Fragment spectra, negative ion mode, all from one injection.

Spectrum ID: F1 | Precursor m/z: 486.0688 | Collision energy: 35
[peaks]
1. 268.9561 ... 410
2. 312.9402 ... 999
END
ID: Likely inorganic or metal-containing ion. This scan alone may not settle the call.

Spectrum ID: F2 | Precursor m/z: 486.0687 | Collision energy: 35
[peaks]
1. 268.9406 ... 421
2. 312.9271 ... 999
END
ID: Likely inorganic or metal-containing ion.

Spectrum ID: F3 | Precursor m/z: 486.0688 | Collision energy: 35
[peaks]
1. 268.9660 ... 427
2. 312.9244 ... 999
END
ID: Likely inorganic or metal-containing ion.

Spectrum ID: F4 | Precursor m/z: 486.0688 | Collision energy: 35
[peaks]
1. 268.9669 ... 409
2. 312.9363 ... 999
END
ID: Likely inorganic or metal-containing ion. This scan alone may not settle the call.

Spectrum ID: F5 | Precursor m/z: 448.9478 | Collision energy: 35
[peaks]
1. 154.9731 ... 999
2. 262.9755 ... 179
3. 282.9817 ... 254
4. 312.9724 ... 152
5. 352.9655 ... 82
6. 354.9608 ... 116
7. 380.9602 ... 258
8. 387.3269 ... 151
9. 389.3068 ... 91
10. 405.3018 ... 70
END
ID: Likely inorganic or metal-containing ion.

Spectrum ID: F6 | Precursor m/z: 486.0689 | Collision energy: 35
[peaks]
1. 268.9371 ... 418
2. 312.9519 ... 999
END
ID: Likely inorganic or metal-containing ion. This scan alone may not settle the call.

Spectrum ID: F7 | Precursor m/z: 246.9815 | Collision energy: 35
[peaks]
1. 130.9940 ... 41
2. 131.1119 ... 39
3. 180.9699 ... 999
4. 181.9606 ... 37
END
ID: Likely inorganic or metal-containing ion.

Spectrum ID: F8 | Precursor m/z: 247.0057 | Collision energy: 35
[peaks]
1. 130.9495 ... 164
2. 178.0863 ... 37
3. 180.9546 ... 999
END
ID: Likely inorganic or metal-containing ion.

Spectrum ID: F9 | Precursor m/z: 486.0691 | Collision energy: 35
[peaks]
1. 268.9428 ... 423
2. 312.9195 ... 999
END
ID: Likely inorganic or metal-containing ion.

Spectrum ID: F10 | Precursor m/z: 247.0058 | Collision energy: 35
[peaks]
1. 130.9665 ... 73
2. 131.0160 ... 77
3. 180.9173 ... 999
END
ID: Likely inorganic or metal-containing ion.

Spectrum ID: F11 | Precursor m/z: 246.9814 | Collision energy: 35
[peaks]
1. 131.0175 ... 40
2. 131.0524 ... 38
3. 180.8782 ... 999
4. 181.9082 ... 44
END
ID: Likely inorganic or metal-containing ion.

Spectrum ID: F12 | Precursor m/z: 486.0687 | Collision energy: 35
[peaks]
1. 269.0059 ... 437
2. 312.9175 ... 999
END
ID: Likely inorganic or metal-containing ion.

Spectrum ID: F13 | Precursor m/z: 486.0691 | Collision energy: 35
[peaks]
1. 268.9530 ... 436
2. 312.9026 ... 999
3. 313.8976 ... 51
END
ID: Likely inorganic or metal-containing ion.

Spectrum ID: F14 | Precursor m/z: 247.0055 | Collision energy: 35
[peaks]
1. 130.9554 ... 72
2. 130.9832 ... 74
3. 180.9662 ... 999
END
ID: Likely inorganic or metal-containing ion.

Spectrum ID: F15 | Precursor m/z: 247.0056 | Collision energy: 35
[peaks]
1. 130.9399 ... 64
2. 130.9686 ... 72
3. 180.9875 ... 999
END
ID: Likely inorganic or metal-containing ion.
